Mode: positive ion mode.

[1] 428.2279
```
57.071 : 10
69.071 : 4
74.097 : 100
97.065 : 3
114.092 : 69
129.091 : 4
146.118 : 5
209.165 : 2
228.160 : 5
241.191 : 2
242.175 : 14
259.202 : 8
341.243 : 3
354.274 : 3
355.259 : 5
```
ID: Tentative composition C21H34NO8+. Confidence 0.54. Eluted at 5.1 min.
Peaks: 57.071 C4H9+; 74.097 C4H12N+; 114.092 C6H12NO+; 129.091 C7H13O2+; 146.118 C7H16NO2+; 228.160 C12H22NO3+; 242.175 C13H24NO3+ loss of C8H10O5

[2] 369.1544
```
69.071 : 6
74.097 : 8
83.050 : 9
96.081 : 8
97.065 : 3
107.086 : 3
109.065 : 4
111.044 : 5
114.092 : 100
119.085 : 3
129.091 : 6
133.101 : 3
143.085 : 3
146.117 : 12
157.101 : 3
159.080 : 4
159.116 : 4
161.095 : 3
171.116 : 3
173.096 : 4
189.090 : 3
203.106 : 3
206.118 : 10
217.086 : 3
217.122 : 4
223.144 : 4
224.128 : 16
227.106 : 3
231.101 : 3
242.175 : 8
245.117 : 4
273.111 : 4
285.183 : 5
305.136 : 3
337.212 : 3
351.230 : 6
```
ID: Composition C18H25O8+; not identified further. This scan alone may not settle the call. Much of the strong signal is not assigned to this ion. Eluted at 5.2 min.

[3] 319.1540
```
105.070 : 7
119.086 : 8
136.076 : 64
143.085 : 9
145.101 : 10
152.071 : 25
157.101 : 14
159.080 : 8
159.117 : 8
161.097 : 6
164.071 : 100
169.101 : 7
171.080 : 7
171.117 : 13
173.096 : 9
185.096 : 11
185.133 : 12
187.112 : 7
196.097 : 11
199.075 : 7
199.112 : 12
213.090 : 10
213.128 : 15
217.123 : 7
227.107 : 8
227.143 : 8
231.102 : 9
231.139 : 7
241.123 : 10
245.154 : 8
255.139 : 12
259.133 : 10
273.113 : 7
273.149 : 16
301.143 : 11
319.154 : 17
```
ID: Likely formula C18H22O5 ([M+H]+, ion C18H23O5+). Much of the strong signal is not assigned to this ion. Eluted at 5.2 min.

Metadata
Source given for the study: environmental samples
Acquired on: Q Exactive
Sample metadata: method: LC-MS/MS positive mode, Q Exactive; setting: CTD cast seawater; material: seawater dissolved organic matter (PPL extract)
Study: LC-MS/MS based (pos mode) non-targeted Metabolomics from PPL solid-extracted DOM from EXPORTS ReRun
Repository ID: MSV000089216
